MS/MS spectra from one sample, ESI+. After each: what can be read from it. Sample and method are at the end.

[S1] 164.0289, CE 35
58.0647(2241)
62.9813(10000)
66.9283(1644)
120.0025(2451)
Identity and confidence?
Likely inorganic or metal-containing ion. This scan alone may not settle the call. Observed at 618 s.

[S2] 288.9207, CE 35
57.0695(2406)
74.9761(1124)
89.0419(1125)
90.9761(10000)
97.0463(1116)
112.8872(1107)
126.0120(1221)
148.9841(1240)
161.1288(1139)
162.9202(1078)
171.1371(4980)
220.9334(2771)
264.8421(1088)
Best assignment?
No confident formula. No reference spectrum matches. Observed at 640 s.

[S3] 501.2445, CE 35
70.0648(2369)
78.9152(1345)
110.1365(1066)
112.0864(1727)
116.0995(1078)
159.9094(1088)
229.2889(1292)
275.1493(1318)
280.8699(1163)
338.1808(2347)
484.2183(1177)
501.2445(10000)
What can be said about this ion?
Tentatively Arg-Tyr-Tyr, NC(N)=NCCCC(N)C(=O)NC(Cc1ccc(O)cc1)C(=O)NC(Cc1ccc(O)cc1)C(=O)O or a related isomer (C24H32N6O6, [M+H]+). Observed at 635 s.

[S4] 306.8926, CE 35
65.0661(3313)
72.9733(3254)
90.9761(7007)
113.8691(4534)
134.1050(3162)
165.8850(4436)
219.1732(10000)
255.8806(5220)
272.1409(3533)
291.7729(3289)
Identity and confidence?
Likely inorganic or metal-containing ion. Observed at 642 s.

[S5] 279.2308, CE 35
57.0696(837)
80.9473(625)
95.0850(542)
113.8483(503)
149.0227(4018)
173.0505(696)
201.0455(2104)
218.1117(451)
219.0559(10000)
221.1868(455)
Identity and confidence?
Composition C18H31O2+; not identified further. This ion alone may not settle the call. Much of the strong signal is not assigned to this ion. The spectrum may be mixed. Observed at 636 s.

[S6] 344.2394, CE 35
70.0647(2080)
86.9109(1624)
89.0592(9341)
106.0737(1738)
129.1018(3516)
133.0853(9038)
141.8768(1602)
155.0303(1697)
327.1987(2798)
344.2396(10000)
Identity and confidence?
No confident formula. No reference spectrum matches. The spectrum may be mixed. Observed at 642 s.

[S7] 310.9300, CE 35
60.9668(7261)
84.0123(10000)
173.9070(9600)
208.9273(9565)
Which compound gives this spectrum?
Likely inorganic or metal-containing ion. Observed at 627 s.

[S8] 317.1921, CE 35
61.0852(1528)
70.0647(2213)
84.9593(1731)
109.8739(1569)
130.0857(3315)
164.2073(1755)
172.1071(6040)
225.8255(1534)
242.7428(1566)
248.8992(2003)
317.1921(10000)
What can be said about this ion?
Best ion formula, uncertain: C12H25N6O4+. This scan alone may not settle the call. Observed at 630 s.

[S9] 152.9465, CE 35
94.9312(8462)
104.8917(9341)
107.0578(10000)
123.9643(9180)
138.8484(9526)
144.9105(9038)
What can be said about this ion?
Likely inorganic or metal-containing ion. Observed at 632 s.

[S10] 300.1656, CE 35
62.9814(1996)
70.0647(9453) = C4H8N+
89.0592(6499) = C4H9O2+
101.0707(1781) = C4H9N2O+
115.0862(4314) = C5H11N2O+
120.0025(4436)
127.0861(2578) = C6H11N2O+
133.0855(2006) = C6H13O3+
161.1882(1892)
164.0287(10000)
168.0763(1696) = C7H10N3O2+
237.1166(1501)
Best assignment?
C12H22N5O4+; most likely C12H21N5O4 as [M+H]+. No structure assigned. This scan alone may not settle the call. Observed at 620 s.
Ranked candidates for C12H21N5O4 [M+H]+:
- NC(=O)CCC(N)C(=O)NCC(=O)N1CCCC1C(N)=O (in silico) 0.13
- other 0.87

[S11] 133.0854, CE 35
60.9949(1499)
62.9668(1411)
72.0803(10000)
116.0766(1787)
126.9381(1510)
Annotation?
Best ion formula, uncertain: C6H13O3+. Much of the strong signal is not assigned to this ion. Observed at 640 s.

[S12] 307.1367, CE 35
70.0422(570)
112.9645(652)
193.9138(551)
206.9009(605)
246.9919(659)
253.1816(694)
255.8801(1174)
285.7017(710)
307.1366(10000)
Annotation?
Composition C12H20N4NaO4+; not identified further. This ion alone may not settle the call. Observed at 624 s.

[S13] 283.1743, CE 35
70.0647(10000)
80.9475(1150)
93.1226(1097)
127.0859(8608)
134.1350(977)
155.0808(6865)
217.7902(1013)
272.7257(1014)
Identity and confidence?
No confident formula. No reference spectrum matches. Observed at 624 s.

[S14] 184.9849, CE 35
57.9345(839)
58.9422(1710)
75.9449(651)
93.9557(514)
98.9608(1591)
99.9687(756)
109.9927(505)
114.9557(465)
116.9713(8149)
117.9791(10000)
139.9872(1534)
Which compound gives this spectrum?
Likely inorganic or metal-containing ion. Observed at 641 s.

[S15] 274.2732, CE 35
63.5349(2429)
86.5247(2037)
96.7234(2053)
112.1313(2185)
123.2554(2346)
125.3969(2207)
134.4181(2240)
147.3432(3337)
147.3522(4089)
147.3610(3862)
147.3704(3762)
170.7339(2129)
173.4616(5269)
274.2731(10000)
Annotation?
Best ion formula, uncertain: C16H36NO2+. This scan alone may not settle the call. Much of the strong signal is not assigned to this ion. Observed at 641 s.

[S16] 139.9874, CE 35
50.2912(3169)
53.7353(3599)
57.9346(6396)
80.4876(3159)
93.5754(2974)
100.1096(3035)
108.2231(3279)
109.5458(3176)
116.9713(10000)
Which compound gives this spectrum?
Likely inorganic or metal-containing ion. This scan alone may not settle the call. Observed at 638 s.

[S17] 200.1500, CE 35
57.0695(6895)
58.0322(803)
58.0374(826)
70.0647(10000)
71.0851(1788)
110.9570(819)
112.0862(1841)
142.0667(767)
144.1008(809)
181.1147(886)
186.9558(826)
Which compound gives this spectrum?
No confident formula. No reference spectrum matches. The spectrum may be mixed. Observed at 637 s.

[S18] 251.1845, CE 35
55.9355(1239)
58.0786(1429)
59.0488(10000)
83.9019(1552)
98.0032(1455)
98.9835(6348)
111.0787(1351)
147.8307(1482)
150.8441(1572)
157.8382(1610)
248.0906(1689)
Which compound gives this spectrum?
Best ion formula, uncertain: C12H27O5+. This scan alone may not settle the call. Much of the strong signal is not assigned to this ion. Observed at 625 s.

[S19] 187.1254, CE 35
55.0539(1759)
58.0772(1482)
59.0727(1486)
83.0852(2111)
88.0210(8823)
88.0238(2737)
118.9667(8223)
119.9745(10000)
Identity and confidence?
Composition C9H19N2S+; not identified further. Much of the strong signal is not assigned to this ion. Observed at 635 s.

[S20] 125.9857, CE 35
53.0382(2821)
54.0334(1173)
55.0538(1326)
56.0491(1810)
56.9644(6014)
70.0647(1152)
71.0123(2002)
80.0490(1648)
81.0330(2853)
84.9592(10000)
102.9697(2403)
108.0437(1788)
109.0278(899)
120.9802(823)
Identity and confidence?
No confident formula. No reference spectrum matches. The spectrum may be mixed. Observed at 629 s.

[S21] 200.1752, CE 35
57.0695(7744) = C4H9+
63.9862(931)
70.0647(10000) = C4H8N+
71.0853(1099) = C5H11+
71.9991(1040)
86.0959(2103) = C5H12N+
88.0214(930)
103.1225(1712) = C5H15N2+ loss of C5H7NO
156.8183(1176)
170.0878(958)
200.1746(2930) = C10H22N3O+ (precursor)
Which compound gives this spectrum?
C10H22N3O+; most likely C10H21N3O as [M+H]+. No structure assigned. Likely class: Carboxylic acids and derivatives. The spectrum may be mixed. Observed at 628 s.
Ranked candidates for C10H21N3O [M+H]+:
- N-(5-aminopentyl)pyrrolidine-2-carboxamide, NCCCCCNC(=O)C1CCCN1 (in silico) 0.20
- other 0.80

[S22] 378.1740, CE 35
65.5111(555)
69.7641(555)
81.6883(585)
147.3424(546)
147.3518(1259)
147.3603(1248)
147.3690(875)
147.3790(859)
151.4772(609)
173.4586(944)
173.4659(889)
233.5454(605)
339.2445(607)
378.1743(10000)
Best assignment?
Composition C15H25N5NaO5+; not identified further. This ion alone may not settle the call. Observed at 631 s.

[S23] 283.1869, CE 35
70.0647(10000) = C4H8N+
89.0592(3367)
112.0863(2803) = C5H10N3+
114.9609(1305)
123.9539(1240)
127.0860(3418) = C6H11N2O+
169.1073(1456) = C7H13N4O+
283.1865(6865) = C12H23N6O2+ (precursor)
Annotation?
C12H23N6O2+; most likely C12H22N6O2 as [M+H]+. No structure assigned. Likely class: Carboxylic acids and derivatives. This scan alone may not settle the call. The spectrum may be mixed. Observed at 638 s.

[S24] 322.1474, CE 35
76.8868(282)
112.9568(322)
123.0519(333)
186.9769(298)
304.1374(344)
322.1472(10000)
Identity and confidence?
Best ion formula, uncertain: C12H21N5NaO4+. This scan alone may not settle the call. Observed at 619 s.

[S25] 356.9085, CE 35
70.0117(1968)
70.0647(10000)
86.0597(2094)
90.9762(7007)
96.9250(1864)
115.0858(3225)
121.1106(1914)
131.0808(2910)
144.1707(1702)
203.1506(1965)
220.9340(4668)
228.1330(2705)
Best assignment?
No confident formula. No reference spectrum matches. Observed at 631 s.

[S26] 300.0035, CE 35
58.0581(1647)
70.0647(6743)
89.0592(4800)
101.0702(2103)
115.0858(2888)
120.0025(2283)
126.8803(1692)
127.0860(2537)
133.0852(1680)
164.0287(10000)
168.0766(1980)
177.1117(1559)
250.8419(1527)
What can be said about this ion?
No confident formula. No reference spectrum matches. The spectrum may be mixed. Observed at 622 s.

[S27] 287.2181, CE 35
70.0647(1975) = C4H8N+
72.0803(7456) = C4H10N+
86.0234(1027) = C3H4NO2+
89.0143(1080)
100.0752(3862) = C5H10NO+
114.1021(4253) = C5H12N3+
119.9226(1208)
129.1015(5537) = C6H13N2O+
171.1485(1967) = C9H19N2O+
173.9926(1125)
177.0858(1378)
212.1267(1074)
217.0636(1312)
287.2178(10000) = C12H27N6O2+ (precursor)
Identity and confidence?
C12H27N6O2+; most likely C12H26N6O2 as [M+H]+. No structure assigned. Likely class: Carboxylic acids and derivatives. Observed at 626 s.
Ranked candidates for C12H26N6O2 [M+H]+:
- CC(C)C(NC(=O)CN)C(=O)NCCCCN=C(N)N (in silico) 0.19
- other 0.81

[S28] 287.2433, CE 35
57.9972(1272)
70.0647(2456) = C4H8N+
72.0132(1260)
72.0805(1541) = C4H10N+
100.0751(10000) = C5H10NO+
114.8717(1309)
130.1057(1661)
158.0064(1317)
171.1485(5679) = C9H19N2O+
175.9373(1422)
What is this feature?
[M+H]+ of C14H30N4O2; best candidate, uncertain: N1,N12-Diacetylspermine, CC(=O)NCCCNCCCCNCCCNC(C)=O. Likely class: Carboximidic acids and derivatives. Observed at 624 s.
Ranked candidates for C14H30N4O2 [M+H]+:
- N1,N12-Diacetylspermine, CC(=O)NCCCNCCCCNCCCNC(C)=O 0.69
- other 0.31

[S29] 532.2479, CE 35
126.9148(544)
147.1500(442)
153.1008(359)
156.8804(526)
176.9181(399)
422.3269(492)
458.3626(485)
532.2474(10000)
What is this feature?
Best ion formula, uncertain: C22H35N7NaO7+. This ion alone may not settle the call. Observed at 623 s.

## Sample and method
Species: Homo sapiens
Mass spectrometer: Obitrap ID-X Tribrid
Study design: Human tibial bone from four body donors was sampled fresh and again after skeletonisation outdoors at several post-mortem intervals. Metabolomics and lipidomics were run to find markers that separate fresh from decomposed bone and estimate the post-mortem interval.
This injection: method: HILIC, positive ESI, metabolomics; material: tibial bone; clinical group: deceased body donor; time: 2-10 days (fresh, pre-placement); decomposition stage: Fresh
Dataset: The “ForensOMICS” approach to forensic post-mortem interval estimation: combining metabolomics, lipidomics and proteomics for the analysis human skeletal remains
